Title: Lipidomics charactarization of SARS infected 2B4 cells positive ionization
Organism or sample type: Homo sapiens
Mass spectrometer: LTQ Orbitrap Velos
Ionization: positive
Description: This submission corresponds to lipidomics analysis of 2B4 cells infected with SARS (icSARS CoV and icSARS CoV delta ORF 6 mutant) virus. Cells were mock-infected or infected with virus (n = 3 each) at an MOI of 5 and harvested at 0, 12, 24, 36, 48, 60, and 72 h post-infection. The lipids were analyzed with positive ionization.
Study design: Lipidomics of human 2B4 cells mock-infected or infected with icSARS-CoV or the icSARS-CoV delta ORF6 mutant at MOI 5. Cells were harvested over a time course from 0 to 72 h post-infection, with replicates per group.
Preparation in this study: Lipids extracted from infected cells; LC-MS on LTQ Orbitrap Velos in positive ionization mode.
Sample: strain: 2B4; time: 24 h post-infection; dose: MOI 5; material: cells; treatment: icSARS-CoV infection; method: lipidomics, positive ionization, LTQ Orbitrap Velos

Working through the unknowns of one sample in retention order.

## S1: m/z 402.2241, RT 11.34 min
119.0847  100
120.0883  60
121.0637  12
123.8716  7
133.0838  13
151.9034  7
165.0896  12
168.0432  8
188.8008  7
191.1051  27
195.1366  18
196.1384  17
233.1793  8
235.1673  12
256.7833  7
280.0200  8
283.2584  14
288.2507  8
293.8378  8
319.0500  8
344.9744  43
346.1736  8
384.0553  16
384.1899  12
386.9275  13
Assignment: Ion C23H32NO5+, likely [M+NH4]+ of C23H28O5; structure open. (p = 0.80).
Peak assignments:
  m/z 384.1899 C23H28O5+•
  m/z 235.1673 C15H23O2+
  m/z 195.1366 C12H19O2+
  m/z 191.1051 C12H15O2+
  m/z 168.0432 C11H6NO+
  m/z 165.0896 C10H13O2+
  m/z 121.0637 C8H9O+
  m/z 119.0847 C9H11+

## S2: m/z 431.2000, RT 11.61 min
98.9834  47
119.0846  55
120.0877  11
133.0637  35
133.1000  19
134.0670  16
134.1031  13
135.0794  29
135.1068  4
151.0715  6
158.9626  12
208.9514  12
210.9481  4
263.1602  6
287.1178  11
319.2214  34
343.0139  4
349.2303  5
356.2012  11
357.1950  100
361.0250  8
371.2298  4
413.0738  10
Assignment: Best ion formula, uncertain: C22H32NaO7+. This scan alone may not settle the call.

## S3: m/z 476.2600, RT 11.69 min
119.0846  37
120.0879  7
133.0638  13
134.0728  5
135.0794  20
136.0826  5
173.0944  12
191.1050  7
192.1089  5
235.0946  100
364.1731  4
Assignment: Fragments with one fitting formula: 135.0794 C9H11O+, 119.0846 C9H11+. Formula: undetermined. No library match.

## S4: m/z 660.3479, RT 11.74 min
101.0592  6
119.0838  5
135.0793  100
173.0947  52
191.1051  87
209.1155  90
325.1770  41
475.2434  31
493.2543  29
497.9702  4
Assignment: Likely CC(C)(c1ccc(OCC(O)CO)cc1)c1ccc(OCC(O)COc2ccc(C(C)(C)c3ccc(OCC4CO4)cc3)cc2)cc1 (C39H46O8, [M+NH4]+). (p = 0.77).
Candidates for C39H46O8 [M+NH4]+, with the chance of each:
  CC(C)(c1ccc(OCC(O)CO)cc1)c1ccc(OCC(O)COc2ccc(C(C)(C)c3ccc(OCC4CO4)cc3)cc2)cc1 (77%)
  something else (23%)
Peak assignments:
  m/z 493.2543 C30H37O6+
  m/z 475.2434 C30H35O5+
  m/z 325.1770 C21H25O3+
  m/z 209.1155 C12H17O3+ (*C(C)(C)c1ccc(OCC(O)CO)cc1)
  m/z 191.1051 C12H15O2+ (*C(C)(C)c1ccc(OCC2CO2)cc1)
  m/z 173.0947 C12H13O+
  m/z 135.0793 C9H11O+
  m/z 119.0838 C9H11+
  m/z 101.0592 C5H9O2+

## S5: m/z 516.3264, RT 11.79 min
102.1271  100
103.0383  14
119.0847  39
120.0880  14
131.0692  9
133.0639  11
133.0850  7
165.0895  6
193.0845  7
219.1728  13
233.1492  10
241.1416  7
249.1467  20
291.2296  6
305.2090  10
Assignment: Fragments with one fitting formula: 133.0850 C6H13O3+, 131.0692 C6H11O3+, 119.0847 C9H11+, 103.0383 C4H7O3+, 102.1271 C6H16N+. Formula: undetermined. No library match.

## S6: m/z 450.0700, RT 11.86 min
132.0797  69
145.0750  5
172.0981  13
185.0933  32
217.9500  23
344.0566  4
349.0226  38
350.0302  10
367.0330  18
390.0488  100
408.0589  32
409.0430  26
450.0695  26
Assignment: Tentatively CC(=O)OCCN(CCC#N)c1ccc(N=Nc2c(Cl)cc([N+](=O)[O-])cc2Cl)cc1 (C19H17Cl2N5O4, [M+H]+). (p = 0.59).
Candidates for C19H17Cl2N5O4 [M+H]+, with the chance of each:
  CC(=O)OCCN(CCC#N)c1ccc(N=Nc2c(Cl)cc([N+](=O)[O-])cc2Cl)cc1 (59%)
  CC(=O)OC(C)N(c1ccc(N=Nc2c(Cl)cc([N+](=O)[O-])cc2Cl)cc1)C(C)C#N (3%)
  something else (38%)
Peak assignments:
  m/z 450.0695 C19H18Cl2N5O4+ (precursor)
  m/z 409.0430 C17H15Cl2N4O4+
  m/z 408.0589 C17H16Cl2N5O3+
  m/z 390.0488 C17H14Cl2N5O2+
  m/z 367.0330 C15H13Cl2N4O3+
  m/z 349.0226 C15H11Cl2N4O2+
  m/z 217.9500 C6H2Cl2N3O2+
  m/z 185.0933 C11H11N3+•
  m/z 172.0981 C11H12N2+•
  m/z 145.0750 C9H9N2+
  m/z 132.0797 C9H10N+

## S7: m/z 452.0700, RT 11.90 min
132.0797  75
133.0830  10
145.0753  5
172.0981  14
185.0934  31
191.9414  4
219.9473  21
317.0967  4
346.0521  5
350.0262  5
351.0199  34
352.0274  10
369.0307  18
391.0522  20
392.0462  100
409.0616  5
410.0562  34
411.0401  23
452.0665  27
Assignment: Fragments with one fitting formula: 145.0753 C9H9N2+, 132.0797 C9H10N+. Formula: undetermined. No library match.

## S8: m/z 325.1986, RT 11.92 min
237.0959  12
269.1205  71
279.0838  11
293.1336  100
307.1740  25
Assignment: Best ion formula, uncertain: C18H29O5+. This scan alone may not settle the call. Some main peaks are unassigned, so the spectrum may be mixed.

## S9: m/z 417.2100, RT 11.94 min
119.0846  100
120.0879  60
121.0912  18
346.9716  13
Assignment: Fragments with one fitting formula: 119.0846 C9H11+. Ranked ion formulas (unconfirmed): C21H29N4O5+ (58% of fragment height). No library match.

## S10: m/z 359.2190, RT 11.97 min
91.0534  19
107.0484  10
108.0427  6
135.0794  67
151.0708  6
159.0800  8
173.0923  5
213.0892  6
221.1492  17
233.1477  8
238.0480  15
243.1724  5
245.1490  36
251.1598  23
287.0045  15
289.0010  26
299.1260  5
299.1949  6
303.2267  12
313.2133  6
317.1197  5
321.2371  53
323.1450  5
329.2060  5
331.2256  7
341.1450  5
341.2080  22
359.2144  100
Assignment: Losses from the precursor: H2O to 341.2080, CO to 331.2256. Fragments with one fitting formula: 135.0794 C9H11O+, 107.0484 C7H7O+, 91.0534 C7H7+. Often a marker: 91.0534 (benzyl or tropylium); isomers are possible. Formula: undetermined. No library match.

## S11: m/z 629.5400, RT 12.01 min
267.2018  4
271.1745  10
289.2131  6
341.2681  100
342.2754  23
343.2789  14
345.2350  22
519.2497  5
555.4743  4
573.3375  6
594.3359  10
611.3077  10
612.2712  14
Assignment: Ion formula C34H74N2NaO6+; adduct and structure open. Another ion of the same compound would help confirm this.

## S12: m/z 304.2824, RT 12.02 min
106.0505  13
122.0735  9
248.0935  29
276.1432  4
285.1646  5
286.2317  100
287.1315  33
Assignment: Ion formula C17H38NO3+; adduct and structure open. This scan alone may not settle the call. Some main peaks are unassigned, so the spectrum may be mixed.

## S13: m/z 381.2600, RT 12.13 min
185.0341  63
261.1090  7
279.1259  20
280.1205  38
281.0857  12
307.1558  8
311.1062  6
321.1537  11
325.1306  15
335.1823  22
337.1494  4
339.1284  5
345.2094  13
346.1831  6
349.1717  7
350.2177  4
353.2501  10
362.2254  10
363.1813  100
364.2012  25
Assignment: Best ion formula, uncertain: C22H37O5+. Another ion of the same compound would help confirm this. Some main peaks are unassigned, so the spectrum may be mixed.

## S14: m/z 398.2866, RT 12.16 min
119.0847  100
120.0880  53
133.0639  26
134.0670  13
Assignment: Best ion formula, uncertain: C22H40NO5+. This scan alone may not settle the call. (p = 0.74).
Peak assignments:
  m/z 133.0639 C9H9O+
  m/z 119.0847 C9H11+

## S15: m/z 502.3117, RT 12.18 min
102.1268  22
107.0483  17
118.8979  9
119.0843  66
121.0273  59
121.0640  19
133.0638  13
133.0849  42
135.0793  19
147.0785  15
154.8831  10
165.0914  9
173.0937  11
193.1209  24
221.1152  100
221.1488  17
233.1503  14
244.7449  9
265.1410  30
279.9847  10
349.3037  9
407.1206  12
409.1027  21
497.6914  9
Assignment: Best ion formula, uncertain: C29H44NO6+. (p = 0.51).
Peak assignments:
  m/z 265.1410 C15H21O4+
  m/z 221.1152 C13H17O3+
  m/z 193.1209 C12H17O2+
  m/z 173.0937 C12H13O+
  m/z 147.0785 C10H11O+
  m/z 135.0793 C9H11O+
  m/z 133.0638 C9H9O+
  m/z 121.0640 C8H9O+
  m/z 121.0273 C7H5O2+
  m/z 119.0843 C9H11+
  m/z 107.0483 C7H7O+
  m/z 102.1268 C6H16N+

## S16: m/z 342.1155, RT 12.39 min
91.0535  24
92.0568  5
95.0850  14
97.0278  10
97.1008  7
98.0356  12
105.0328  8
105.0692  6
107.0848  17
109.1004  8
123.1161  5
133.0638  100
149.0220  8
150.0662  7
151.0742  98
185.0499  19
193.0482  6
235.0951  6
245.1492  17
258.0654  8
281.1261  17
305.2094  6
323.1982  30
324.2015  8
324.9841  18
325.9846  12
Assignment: Fragments with one fitting formula: 123.1161 C9H15+, 109.1004 C8H13+, 107.0848 C8H11+, 105.0692 C8H9+, 97.1008 C7H13+, 97.0278 C5H5O2+, 95.0850 C7H11+, 91.0535 C7H7+. Often a marker: 91.0535 (benzyl or tropylium); isomers are possible. Ranked ion formulas (unconfirmed): C15H20NO8+ (63% of fragment height). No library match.

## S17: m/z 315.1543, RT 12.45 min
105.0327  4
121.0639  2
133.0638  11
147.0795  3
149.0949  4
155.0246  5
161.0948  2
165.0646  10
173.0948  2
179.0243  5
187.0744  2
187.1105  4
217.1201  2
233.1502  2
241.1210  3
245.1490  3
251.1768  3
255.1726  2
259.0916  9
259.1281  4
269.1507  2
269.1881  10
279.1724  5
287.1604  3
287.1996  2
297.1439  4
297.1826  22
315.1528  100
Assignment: Losses from the precursor: H2O to 297.1439, CO to 287.1604, C4H8 to 259.0916. Fragments with one fitting formula: 149.0949 C10H13O+, 121.0639 C8H9O+. Formula: undetermined. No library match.

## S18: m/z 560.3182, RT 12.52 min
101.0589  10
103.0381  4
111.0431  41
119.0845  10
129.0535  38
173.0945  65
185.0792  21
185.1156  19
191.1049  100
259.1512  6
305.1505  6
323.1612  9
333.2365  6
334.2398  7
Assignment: Ion C31H46NO8+, likely [M+NH4]+ of C31H42O8; structure open. Class: Benzene and substituted derivatives. (p = 0.72).
Peak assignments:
  m/z 323.1612 C21H23O3+
  m/z 305.1505 C21H21O2+
  m/z 259.1512 C13H23O5+
  m/z 191.1049 C12H15O2+
  m/z 185.1156 C10H17O3+
  m/z 185.0792 C9H13O4+
  m/z 173.0945 C12H13O+
  m/z 129.0535 C6H9O3+
  m/z 119.0845 C9H11+
  m/z 111.0431 C6H7O2+
  m/z 103.0381 C4H7O3+
  m/z 101.0589 C5H9O2+

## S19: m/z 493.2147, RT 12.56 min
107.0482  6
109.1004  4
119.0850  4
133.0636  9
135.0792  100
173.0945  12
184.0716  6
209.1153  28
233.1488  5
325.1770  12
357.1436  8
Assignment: Fragments with one fitting formula: 135.0792 C9H11O+, 107.0482 C7H7O+. Formula: undetermined. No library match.
